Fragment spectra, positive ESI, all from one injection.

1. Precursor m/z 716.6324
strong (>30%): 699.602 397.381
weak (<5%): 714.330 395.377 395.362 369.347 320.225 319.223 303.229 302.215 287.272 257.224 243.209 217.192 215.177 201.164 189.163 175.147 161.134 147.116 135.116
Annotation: Ion formula probably C49H82NO2+. Another ion of the same compound would help confirm this. Eluted at 572 s.
Annotated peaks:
  397.381: C29H49+

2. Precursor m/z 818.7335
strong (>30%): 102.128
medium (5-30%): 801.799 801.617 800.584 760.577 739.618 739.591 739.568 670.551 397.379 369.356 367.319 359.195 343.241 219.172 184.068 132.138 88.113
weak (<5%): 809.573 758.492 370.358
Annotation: By mass alone: 132.138 C7H18NO+, 102.128 C6H16N+, 88.113 C5H14N+. Eluted at 572 s.

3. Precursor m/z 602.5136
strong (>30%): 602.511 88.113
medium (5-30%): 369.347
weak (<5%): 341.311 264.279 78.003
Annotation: Ion formula probably C38H68NO4+. This scan alone may not settle the call. Eluted at 579 s.

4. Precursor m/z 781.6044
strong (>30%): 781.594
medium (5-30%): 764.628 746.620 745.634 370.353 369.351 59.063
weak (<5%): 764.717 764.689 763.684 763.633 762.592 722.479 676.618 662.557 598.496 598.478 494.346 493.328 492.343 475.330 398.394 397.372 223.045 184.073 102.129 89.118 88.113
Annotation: Neutral losses: HCl to 745.634. By mass alone: 88.113 C5H14N+. Eluted at 581 s.

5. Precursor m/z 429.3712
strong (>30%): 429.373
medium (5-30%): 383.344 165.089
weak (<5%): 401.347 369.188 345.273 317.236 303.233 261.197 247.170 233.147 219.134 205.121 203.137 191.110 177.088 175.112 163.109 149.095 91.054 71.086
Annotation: Ion formula probably C29H49O2+. Eluted at 585 s.

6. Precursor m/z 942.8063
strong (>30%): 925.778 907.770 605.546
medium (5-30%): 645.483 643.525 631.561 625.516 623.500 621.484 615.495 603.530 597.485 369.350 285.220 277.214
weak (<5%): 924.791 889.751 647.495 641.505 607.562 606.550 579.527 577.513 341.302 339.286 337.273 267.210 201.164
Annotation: Ion formula probably C59H108NO7+. Eluted at 586 s.
Annotated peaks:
  907.770: C59H103O6+ loss of H2O + NH3
  625.516: C41H69O4+
  615.495: C39H67O5+
  605.546: C39H73O4+
  597.485: C39H65O4+
  369.350: C27H45+
  285.220: C20H29O+
  277.214: C18H29O2+
  267.210: C20H27+

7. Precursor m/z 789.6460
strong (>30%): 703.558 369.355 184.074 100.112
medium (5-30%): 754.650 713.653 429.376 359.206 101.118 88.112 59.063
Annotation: By mass alone: 100.112 C6H14N+, 88.112 C5H14N+. Eluted at 588 s.

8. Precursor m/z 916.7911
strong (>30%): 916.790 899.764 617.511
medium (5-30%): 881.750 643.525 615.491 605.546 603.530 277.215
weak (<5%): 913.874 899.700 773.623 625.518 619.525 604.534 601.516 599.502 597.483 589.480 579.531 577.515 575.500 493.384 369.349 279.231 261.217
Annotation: Ion formula probably C57H106NO7+. Eluted at 589 s.
Annotated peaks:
  916.790: C57H106NO7+ precursor
  899.764: C57H103O7+ loss of NH3
  643.525: C41H71O5+
  619.525: C39H71O5+
  617.511: C39H69O5+
  605.546: C39H73O4+
  603.530: C39H71O4+
  599.502: C39H67O4+
  579.531: C37H71O4+
  277.215: C18H29O2+

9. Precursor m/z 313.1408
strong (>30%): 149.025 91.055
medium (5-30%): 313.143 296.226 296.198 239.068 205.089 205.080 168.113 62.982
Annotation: Ion formula probably C19H21O4+. This scan alone may not settle the call. Eluted at 589 s.

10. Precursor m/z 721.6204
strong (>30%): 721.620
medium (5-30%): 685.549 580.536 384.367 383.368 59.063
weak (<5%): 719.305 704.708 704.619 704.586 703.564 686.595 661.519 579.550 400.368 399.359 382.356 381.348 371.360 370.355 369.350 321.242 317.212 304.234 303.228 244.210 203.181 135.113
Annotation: Ion formula probably C47H81N2O3+. Another ion of the same compound would help confirm this. Eluted at 593 s.

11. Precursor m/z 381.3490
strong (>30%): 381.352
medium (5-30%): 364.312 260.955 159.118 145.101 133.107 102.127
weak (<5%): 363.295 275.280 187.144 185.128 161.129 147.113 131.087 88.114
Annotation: By mass alone: 145.101 C11H13+, 102.127 C6H16N+. Eluted at 595 s.

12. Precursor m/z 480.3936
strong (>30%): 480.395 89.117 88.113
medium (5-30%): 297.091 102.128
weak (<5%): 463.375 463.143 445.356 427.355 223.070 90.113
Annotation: By mass alone: 102.128 C6H16N+, 88.113 C5H14N+. Eluted at 600 s.

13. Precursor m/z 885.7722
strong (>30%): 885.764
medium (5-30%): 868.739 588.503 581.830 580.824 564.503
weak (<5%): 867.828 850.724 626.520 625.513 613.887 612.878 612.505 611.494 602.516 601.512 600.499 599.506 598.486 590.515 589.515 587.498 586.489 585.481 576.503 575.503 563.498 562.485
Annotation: Ion formula probably C56H102NO6+. The selected precursor is its M+1 isotope peak. Eluted at 614 s.

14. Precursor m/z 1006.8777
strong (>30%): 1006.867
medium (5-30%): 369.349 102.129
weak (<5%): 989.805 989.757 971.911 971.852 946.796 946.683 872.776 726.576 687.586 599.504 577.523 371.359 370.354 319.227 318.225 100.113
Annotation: Ion formula probably C65H116NO6+. This scan alone may not settle the call. Eluted at 619 s.

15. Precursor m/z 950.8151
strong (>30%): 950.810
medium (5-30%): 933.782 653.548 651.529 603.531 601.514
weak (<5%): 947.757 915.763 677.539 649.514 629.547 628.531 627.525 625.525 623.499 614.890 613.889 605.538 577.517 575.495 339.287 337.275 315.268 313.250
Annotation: The ion is C61H108NO6+. Eluted at 626 s.

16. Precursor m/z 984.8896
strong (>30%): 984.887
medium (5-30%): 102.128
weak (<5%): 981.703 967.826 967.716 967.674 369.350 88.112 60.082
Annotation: By mass alone: 102.128 C6H16N+, 88.112 C5H14N+. Eluted at 631 s.

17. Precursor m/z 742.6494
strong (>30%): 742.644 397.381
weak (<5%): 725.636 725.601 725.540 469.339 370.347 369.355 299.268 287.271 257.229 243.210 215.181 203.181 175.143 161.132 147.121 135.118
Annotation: Tentatively SE 29:1/22:6, CCC=CCC=CCC=CCC=CCC=CCC=CCCC(=O)OC1CCC2(C)C(=CCC3C2CCC2(C)C(C(C)CCC(CC)C(C)C)CCC32)C1 or a related isomer (C51H80O2, [M+NH4]+). Likely class: Steroids and steroid derivatives. Eluted at 646 s.
Possible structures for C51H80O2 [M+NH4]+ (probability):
  SE 29:1/22:6, CCC=CCC=CCC=CCC=CCC=CCC=CCCC(=O)OC1CCC2(C)C(=CCC3C2CCC2(C)C(C(C)CCC(CC)C(C)C)CCC32)C1 0.69
  none of these 0.31
Annotated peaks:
  742.644: C51H84NO2+ precursor
  397.381: C29H49+

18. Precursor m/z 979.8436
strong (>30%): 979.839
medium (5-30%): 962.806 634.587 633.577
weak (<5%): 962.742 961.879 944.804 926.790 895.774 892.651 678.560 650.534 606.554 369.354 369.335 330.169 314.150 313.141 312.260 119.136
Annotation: Ion formula probably C63H112NO6+. The selected precursor is its M+1 isotope peak. Eluted at 647 s.

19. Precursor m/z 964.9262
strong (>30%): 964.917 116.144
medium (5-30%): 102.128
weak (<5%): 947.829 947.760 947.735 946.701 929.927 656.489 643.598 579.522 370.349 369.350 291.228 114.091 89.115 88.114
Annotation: By mass alone: 116.144 C7H18N+, 102.128 C6H16N+. Eluted at 660 s.

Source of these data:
Organism: Rattus norvegicus
Study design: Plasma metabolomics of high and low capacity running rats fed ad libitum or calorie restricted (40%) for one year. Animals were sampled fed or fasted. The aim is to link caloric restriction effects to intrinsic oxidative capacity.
This injection: material: plasma; method: reversed phase LC-QTOF; genotype: low capacity runner; feeding state: Fast; treatment: ad libitum feeding; time: 52 weeks of diet
Dataset: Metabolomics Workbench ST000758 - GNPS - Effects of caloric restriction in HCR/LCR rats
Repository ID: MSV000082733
